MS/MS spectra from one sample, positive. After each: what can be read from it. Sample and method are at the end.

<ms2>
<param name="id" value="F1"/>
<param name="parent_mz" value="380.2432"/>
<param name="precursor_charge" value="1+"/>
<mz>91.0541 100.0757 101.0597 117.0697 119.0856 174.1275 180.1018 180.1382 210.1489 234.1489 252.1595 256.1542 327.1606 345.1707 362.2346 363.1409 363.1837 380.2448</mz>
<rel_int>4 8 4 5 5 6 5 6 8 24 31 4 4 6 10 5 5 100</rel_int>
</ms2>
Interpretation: Likely formula C21H33NO5 ([M+H]+, ion C21H34NO5+). Elutes at 317 s.
Peak assignments: 91.0541 C7H7+ | 100.0757 C5H10NO+ | 101.0597 C5H9O2+ | 117.0697 C9H9+ | 119.0856 C9H11+ | 174.1275 C12H16N+ | 180.1018 C10H14NO2+ | 180.1382 C11H18NO+ | 210.1489 C12H20NO2+ | 234.1489 C14H20NO2+ | 252.1595 C14H22NO3+ | 256.1542 C13H22NO4+ | 380.2448 C21H34NO5+ precursor

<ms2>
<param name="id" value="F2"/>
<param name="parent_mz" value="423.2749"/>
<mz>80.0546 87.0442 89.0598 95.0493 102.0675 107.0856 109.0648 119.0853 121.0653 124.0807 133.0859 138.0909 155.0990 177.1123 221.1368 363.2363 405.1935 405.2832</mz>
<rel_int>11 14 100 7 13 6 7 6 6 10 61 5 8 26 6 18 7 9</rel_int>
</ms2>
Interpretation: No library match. Tentative formulas, best first: C24H39O6+ 0.15. By mass alone: 138.0909 C8H12NO+, 133.0859 C6H13O3+, 121.0653 C8H9O+, 119.0853 C9H11+, 109.0648 C7H9O+, 107.0856 C8H11+, 95.0493 C6H7O+, 89.0598 C4H9O2+, 87.0442 C4H7O2+. Often a marker: 133.0859 (polyethylene glycol unit), 89.0598 (polyethylene glycol unit); isomers are possible. Elutes at 315 s.

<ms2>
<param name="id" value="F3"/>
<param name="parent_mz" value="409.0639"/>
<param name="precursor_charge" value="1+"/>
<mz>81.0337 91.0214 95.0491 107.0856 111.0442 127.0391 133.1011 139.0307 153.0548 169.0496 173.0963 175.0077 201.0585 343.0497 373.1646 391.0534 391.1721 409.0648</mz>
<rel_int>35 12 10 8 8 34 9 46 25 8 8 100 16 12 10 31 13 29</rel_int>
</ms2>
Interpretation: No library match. Formula: undetermined. Neutral losses: H2O to 391.0534. By mass alone: 169.0496 C8H9O4+, 153.0548 C8H9O3+, 133.1011 C10H13+, 127.0391 C6H7O3+, 111.0442 C6H7O2+, 107.0856 C8H11+, 95.0491 C6H7O+, 81.0337 C5H5O+. Elutes at 319 s.

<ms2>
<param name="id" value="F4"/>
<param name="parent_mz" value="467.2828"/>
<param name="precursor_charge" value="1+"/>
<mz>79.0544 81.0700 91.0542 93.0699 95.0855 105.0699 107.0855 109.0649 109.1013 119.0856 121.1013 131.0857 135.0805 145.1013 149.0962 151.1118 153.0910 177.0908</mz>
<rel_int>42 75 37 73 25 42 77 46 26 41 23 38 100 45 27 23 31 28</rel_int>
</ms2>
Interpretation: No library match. Tentative formulas, best first: C26H43O5S+ 0.55. Assuming C26H43O5S+: fragment formulas: 177.0908 C11H13O2+, 153.0910 C9H13O2+, 151.1118 C10H15O+, 149.0962 C10H13O+, 145.1013 C11H13+, 135.0805 C9H11O+, 131.0857 C10H11+, 121.1013 C9H13+, 119.0856 C9H11+, 109.1013 C8H13+, 109.0649 C7H9O+, 107.0855 C8H11+, 105.0699 C8H9+, 95.0855 C7H11+, 93.0699 C7H9+, 91.0542 C7H7+, 81.0700 C6H9+, 79.0544 C6H7+. Elutes at 320 s.

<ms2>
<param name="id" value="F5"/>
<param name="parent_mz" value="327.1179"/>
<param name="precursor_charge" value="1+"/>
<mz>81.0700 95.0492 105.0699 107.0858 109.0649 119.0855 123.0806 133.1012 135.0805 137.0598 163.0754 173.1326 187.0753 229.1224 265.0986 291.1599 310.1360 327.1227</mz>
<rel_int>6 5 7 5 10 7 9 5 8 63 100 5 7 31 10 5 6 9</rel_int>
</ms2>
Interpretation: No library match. Tentative formulas, best first: C17H24ClO2S+ 0.33. By mass alone: 137.0598 C8H9O2+, 135.0805 C9H11O+, 133.1012 C10H13+, 123.0806 C8H11O+, 119.0855 C9H11+, 109.0649 C7H9O+, 105.0699 C8H9+, 95.0492 C6H7O+, 81.0700 C6H9+. Elutes at 322 s.

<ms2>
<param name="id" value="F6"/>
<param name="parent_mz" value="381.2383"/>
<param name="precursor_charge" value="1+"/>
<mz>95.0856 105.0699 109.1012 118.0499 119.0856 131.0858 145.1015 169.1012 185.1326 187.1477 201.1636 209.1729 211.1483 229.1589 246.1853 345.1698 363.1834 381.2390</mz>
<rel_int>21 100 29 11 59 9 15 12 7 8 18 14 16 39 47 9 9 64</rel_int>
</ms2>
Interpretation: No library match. Tentative formulas, best first: C20H33N2O5+ 0.60. Top candidate: [M+H]+ of C20H32N2O5. Assuming C20H33N2O5+: fragments: 246.1853 C16H24NO+, 229.1589 C16H21O+, 201.1636 C15H21+, 187.1477 C14H19+, 185.1326 C14H17+, 169.1012 C13H13+, 145.1015 C11H13+, 131.0858 C10H11+, 119.0856 C9H11+, 118.0499 C4H8NO3+, 109.1012 C8H13+, 105.0699 C8H9+, 95.0856 C7H11+. Elutes at 324 s.

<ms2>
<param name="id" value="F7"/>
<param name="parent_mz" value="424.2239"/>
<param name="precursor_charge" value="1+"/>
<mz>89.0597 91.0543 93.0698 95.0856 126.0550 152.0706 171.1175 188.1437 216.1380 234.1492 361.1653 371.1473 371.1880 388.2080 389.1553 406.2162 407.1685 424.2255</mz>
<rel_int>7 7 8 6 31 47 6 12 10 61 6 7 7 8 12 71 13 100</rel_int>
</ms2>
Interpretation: Likely formula C23H34ClNO4 ([M+H]+, ion C23H35ClNO4+). This scan alone may not settle the call. Elutes at 316 s.
Peak assignments: 91.0543 C7H7+ | 93.0698 C7H9+ | 95.0856 C7H11+ | 126.0550 C6H8NO2+ | 152.0706 C8H10NO2+ | 171.1175 C13H15+ | 188.1437 C13H18N+ | 216.1380 C14H18NO+ | 234.1492 C14H20NO2+ | 424.2255 C23H35ClNO4+ precursor

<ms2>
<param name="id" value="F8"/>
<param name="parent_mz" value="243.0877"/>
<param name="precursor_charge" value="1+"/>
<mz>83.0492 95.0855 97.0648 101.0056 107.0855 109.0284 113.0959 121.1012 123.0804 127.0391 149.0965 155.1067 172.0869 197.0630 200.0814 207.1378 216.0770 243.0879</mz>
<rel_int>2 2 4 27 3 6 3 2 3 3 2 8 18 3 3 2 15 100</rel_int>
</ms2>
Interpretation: Ion formula C12H11N4O2+; adduct and structure open. Elutes at 318 s.

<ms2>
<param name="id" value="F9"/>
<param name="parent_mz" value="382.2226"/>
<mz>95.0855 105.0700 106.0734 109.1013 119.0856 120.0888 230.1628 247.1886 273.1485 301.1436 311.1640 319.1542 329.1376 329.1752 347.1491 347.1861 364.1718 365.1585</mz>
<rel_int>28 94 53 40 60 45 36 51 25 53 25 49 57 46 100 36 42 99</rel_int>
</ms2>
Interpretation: Likely formula C20H28O6 ([M+NH4]+, ion C20H32NO6+). Elutes at 323 s.
Peak assignments: 95.0855 C7H11+ | 105.0700 C8H9+ | 109.1013 C8H13+ | 119.0856 C9H11+ | 273.1485 C17H21O3+ | 301.1436 C18H21O4+ (C2H11NO2 lost) | 311.1640 C20H23O3+ (H9NO3 lost) | 319.1542 C18H23O5+ (C2H9NO lost) | 329.1752 C20H25O4+ (2 H2O + NH3 lost) | 347.1861 C20H27O5+ (H2O + NH3 lost)

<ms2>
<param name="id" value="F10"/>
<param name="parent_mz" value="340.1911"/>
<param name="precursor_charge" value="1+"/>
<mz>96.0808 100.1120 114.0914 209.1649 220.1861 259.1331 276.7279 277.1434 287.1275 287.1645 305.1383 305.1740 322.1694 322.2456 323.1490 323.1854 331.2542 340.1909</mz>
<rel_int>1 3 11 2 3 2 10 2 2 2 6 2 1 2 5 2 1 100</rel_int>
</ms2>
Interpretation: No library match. Formula: undetermined. By mass alone: 114.0914 C6H12NO+, 100.1120 C6H14N+, 96.0808 C6H10N+. Elutes at 319 s.

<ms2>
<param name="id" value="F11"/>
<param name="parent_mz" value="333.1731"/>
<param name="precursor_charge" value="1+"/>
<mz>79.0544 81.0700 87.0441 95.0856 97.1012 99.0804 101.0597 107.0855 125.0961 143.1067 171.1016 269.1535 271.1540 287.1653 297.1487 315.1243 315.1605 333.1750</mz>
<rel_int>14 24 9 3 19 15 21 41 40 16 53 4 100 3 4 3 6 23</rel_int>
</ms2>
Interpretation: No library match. Tentative formulas, best first: C16H29O5S+ 0.33. By mass alone: 171.1016 C9H15O3+, 143.1067 C8H15O2+, 125.0961 C8H13O+, 107.0855 C8H11+, 101.0597 C5H9O2+, 99.0804 C6H11O+, 97.1012 C7H13+, 87.0441 C4H7O2+, 81.0700 C6H9+, 79.0544 C6H7+. Elutes at 310 s.

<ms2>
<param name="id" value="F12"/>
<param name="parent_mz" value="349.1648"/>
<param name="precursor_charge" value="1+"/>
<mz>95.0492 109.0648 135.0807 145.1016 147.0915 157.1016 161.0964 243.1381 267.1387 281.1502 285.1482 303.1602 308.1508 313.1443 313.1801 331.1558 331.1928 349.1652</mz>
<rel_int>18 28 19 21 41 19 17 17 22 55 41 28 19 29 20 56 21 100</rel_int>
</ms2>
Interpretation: Likely formula C19H24O6 ([M+H]+, ion C19H25O6+). Elutes at 327 s.
Chance of each structure for C19H24O6 [M+H]+: 5% Abybetaomicin H, CC1CC(C)C(=O)C2=C3OC4C(C)CC3(OC2=O)C(CCC1=O)C4O | 5% Abyssomicin I, CC1CCC(=O)C2=C3OC4(C)C(C)CC3(OC2=O)C(C=CC1O)C4O | 5% Eurycomalactone, CC1=CC(=O)C(O)C2(C)C1CC(=O)C1(C)C3C(=O)OC(C3C)C(O)C12 | 85% other
Peak assignments: 95.0492 C6H7O+ | 109.0648 C7H9O+ | 135.0807 C9H11O+ | 145.1016 C11H13+ | 157.1016 C12H13+ | 161.0964 C11H13O+ | 243.1381 C16H19O2+ | 267.1387 C18H19O2+ (CH6O4 lost) | 285.1482 C18H21O3+ (CH2O2 + H2O lost) | 303.1602 C18H23O4+ (CH2O2 lost) | 313.1443 C19H21O4+ (2 H2O lost) | 349.1652 C19H25O6+ precursor

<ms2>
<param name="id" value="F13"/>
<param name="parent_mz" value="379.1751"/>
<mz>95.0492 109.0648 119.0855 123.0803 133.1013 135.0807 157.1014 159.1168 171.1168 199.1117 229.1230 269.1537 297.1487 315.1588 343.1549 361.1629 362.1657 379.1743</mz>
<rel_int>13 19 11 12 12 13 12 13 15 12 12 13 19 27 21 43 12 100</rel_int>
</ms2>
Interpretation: Likely formula C20H26O7 ([M+H]+, ion C20H27O7+). Elutes at 318 s.
Chance of each structure for C20H26O7 [M+H]+: 17% Chaparrinone, CC1=CC(=O)C(O)C2(C)C1CC1OC(=O)CC3C(C)C(O)C4(O)OCC13C42 | 4% CC1CC(C)(O)C(=O)C2CC3C(O)C4(C)OC25C(C(=O)OC35CC4C)C1=O | 79% other
Peak assignments: 95.0492 C6H7O+ | 109.0648 C7H9O+ | 119.0855 C9H11+ | 123.0803 C8H11O+ | 133.1013 C10H13+ | 135.0807 C9H11O+ | 157.1014 C12H13+ | 159.1168 C12H15+ | 171.1168 C13H15+ | 199.1117 C14H15O+ | 229.1230 C15H17O2+ | 269.1537 C18H21O2+ | 297.1487 C19H21O3+ (CH6O4 lost) | 315.1588 C19H23O4+ (CH2O2 + H2O lost) | 343.1549 C20H23O5+ (2 H2O lost) | 379.1743 C20H27O7+ precursor

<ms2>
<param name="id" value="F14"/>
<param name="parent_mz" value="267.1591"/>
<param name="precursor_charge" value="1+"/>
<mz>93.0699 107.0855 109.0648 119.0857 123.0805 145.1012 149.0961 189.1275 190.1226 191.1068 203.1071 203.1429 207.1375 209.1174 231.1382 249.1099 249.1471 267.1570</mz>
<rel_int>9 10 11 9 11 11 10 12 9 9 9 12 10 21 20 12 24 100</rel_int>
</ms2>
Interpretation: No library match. Formula: undetermined. Neutral losses: 2 H2O to 231.1382, C2H4O2 to 207.1375, CH2O2 + H2O to 203.1429. By mass alone: 149.0961 C10H13O+, 145.1012 C11H13+, 123.0805 C8H11O+, 119.0857 C9H11+, 109.0648 C7H9O+, 107.0855 C8H11+, 93.0699 C7H9+. Elutes at 310 s.

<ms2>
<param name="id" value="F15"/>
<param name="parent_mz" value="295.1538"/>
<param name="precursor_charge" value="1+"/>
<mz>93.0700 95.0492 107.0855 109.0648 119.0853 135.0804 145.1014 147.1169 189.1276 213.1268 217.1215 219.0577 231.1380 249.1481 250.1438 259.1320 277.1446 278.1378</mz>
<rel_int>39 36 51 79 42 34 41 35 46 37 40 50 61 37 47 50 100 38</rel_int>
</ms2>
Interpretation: Likely formula C16H22O5 ([M+H]+, ion C16H23O5+). Elutes at 313 s.
Chance of each structure for C16H22O5 [M+H]+: 12% CC1=C(C=O)OC2OC3(C)CCC4C(C)CCC1C24OO3 | 3% CC=C1C(=O)OC2OC3(C)CCC4C(C)CCC1C24OO3 | 85% other
Peak assignments: 93.0700 C7H9+ | 95.0492 C6H7O+ | 107.0855 C8H11+ | 109.0648 C7H9O+ | 119.0853 C9H11+ | 135.0804 C9H11O+ | 145.1014 C11H13+ | 147.1169 C11H15+ | 189.1276 C13H17O+ | 213.1268 C15H17O+ (CH6O4 lost) | 217.1215 C14H17O2+ (C2H6O3 lost) | 231.1380 C15H19O2+ (CH2O2 + H2O lost) | 249.1481 C15H21O3+ (CH2O2 lost)

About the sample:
Source given for the study: environmental samples
Instrument: Q Exactive
Material: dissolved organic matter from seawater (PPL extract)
Extract: solid phase extraction (PPL), methanol
Method: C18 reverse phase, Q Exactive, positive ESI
Title: Lab ETNP 2017 and 2018
Tags: DOM, marine metabolomes
